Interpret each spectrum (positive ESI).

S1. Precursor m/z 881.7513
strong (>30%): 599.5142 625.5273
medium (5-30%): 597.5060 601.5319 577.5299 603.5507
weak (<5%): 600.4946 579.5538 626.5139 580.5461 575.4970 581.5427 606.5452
The ion is C55H102NaO6+. A better scan would help confirm this. Some main peaks are unassigned, so the spectrum may be mixed. RT = 1680 s

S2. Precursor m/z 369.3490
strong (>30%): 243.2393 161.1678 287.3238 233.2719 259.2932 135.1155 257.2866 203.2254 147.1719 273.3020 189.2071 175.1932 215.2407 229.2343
The ion is C27H45+. A better scan would help confirm this. Some main peaks are unassigned, so the spectrum may be mixed. RT = 1668 s

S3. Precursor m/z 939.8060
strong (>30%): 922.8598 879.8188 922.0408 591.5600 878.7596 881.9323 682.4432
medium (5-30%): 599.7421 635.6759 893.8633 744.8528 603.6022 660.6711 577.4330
The ion is C59H107N2O6+. This ion alone may not settle the call. RT = 1625 s

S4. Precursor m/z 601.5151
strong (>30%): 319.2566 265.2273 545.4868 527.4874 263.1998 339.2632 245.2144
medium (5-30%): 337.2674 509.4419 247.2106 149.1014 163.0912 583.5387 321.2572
Ion formula probably C39H69O4+. A better scan would help confirm this. Some main peaks are unassigned, so the spectrum may be mixed. RT = 1650 s

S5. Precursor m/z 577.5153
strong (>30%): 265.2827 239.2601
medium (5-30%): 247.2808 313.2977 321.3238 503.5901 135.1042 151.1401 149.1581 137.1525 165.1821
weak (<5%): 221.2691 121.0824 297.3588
The ion is C37H69O4+. A better scan would help confirm this. Some main peaks are unassigned, so the spectrum may be mixed. RT = 1675 s

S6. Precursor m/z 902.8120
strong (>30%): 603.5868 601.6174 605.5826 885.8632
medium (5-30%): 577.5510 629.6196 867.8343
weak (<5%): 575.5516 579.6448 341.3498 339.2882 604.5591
The ion is C57H108NO6+. A better scan would help confirm this. RT = 1683 s

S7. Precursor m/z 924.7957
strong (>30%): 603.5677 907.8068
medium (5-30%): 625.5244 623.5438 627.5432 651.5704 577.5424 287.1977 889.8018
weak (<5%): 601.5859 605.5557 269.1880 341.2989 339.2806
Ion formula probably C59H106NO6+. RT = 1645 s

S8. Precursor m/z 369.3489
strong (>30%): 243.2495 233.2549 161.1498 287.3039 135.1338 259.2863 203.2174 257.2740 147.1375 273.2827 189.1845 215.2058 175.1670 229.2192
The ion is C27H45+. A better scan would help confirm this. Some main peaks are unassigned, so the spectrum may be mixed. RT = 1658 s

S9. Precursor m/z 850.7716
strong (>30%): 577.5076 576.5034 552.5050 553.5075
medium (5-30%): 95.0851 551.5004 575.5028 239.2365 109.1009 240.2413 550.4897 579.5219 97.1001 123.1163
Ion formula probably C53H102NO6+. What was isolated is the M+2 isotope of that ion. RT = 1650 s

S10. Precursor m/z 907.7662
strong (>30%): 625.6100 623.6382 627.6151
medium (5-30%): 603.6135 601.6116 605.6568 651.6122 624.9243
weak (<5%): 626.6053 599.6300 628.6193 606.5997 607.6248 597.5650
The ion is C57H104NaO6+. A better scan would help confirm this. RT = 1681 s

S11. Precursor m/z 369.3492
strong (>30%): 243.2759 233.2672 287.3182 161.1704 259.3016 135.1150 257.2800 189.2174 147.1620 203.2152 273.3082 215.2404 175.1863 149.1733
The ion is C27H45+. A better scan would help confirm this. Some main peaks are unassigned, so the spectrum may be mixed. RT = 1645 s

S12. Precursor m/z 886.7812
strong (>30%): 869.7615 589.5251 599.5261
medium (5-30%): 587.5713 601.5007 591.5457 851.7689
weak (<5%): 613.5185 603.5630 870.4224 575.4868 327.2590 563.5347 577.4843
Ion formula probably C56H104NO6+. A better scan would help confirm this. RT = 1640 s

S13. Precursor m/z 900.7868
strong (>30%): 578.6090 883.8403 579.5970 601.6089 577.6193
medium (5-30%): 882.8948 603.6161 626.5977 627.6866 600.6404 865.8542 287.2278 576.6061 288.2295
Ion formula probably C57H104NO6+. What was isolated is the M+2 isotope of that ion. RT = 1643 s

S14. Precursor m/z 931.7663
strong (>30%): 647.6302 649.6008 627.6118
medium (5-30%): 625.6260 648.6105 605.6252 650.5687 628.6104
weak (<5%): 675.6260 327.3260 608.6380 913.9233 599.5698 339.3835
The ion is C59H104NaO6+. A better scan would help confirm this. RT = 1668 s

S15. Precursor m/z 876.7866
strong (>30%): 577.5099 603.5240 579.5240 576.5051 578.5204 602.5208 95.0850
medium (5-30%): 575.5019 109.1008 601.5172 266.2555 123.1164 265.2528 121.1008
Ion formula probably C55H104NO6+. What was isolated is the M+2 isotope of that ion. RT = 1647 s

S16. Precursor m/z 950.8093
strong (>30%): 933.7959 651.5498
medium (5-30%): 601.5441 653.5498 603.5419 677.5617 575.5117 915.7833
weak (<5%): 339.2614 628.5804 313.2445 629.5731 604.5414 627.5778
The ion is C61H108NO6+. A better scan would help confirm this. RT = 1637 s

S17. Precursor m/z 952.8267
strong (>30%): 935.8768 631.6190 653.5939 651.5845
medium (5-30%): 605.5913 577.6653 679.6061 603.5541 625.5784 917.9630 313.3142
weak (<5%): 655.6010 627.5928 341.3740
Ion formula probably C61H110NO6+. RT = 1670 s

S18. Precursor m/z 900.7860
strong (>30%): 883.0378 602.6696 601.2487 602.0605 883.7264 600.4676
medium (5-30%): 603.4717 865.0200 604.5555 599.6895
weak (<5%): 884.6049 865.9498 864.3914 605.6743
Ion formula probably C57H104NO6+. What was isolated is the M+2 isotope of that ion. RT = 1623 s

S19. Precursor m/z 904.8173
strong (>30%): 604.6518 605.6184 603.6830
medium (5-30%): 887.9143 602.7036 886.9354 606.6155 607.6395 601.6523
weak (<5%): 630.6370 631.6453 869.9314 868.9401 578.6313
Ion formula probably C57H108NO6+. RT = 1674 s

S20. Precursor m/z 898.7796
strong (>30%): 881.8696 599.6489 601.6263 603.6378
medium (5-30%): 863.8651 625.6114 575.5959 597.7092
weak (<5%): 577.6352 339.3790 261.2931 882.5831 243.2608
Ion formula probably C57H104NO6+. RT = 1633 s

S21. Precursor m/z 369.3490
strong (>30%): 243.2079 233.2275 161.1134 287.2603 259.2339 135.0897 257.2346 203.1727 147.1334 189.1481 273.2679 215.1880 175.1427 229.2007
Ion formula probably C27H45+. A better scan would help confirm this. Some main peaks are unassigned, so the spectrum may be mixed. RT = 1676 s

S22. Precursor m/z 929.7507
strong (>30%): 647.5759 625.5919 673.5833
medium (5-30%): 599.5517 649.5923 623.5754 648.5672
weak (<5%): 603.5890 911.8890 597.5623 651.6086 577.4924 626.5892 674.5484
C59H102NaO6+; most likely C59H102O6 as [M+Na]+. No structure assigned. Likely class: Glycerolipids. A better scan would help confirm this. Estimated probability 0.90. RT = 1641 s

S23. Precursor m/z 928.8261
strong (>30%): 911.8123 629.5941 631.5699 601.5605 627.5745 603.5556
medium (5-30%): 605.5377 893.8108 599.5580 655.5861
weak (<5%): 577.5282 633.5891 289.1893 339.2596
The ion is C59H110NO6+. Likely class: Glycerolipids. Estimated probability 1.00. RT = 1680 s

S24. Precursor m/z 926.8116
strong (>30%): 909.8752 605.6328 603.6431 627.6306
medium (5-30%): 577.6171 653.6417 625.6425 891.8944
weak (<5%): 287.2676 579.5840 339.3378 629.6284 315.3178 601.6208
Ion formula probably C59H108NO6+. RT = 1665 s

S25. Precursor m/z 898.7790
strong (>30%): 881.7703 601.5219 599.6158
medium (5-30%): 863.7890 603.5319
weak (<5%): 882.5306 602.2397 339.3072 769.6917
The ion is C57H104NO6+. A better scan would help confirm this. RT = 1624 s

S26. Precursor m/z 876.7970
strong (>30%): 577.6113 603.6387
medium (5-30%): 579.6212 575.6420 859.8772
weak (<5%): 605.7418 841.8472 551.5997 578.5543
Ion formula probably C55H106NO6+. RT = 1683 s

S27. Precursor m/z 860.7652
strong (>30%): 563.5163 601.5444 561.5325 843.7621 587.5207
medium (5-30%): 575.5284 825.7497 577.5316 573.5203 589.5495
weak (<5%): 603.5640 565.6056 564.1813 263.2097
Ion formula probably C54H102NO6+. A better scan would help confirm this. RT = 1637 s

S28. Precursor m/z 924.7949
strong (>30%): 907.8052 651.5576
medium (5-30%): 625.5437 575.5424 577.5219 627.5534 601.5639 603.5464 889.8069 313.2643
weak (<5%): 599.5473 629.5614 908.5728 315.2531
The ion is C59H106NO6+. Estimated probability 0.93. RT = 1636 s

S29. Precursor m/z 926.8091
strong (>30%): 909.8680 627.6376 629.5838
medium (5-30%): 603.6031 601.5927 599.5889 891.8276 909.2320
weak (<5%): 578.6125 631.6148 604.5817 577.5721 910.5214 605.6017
Ion formula probably C59H108NO6+. A better scan would help confirm this. RT = 1653 s

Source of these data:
Source: Homo sapiens
Acquired on: LTQ Velos ETD
Study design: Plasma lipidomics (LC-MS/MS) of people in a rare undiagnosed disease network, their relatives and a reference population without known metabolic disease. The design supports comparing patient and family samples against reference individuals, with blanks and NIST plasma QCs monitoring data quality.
Material: blood plasma
Method: LC-MS/MS lipidomics positive mode
Clinical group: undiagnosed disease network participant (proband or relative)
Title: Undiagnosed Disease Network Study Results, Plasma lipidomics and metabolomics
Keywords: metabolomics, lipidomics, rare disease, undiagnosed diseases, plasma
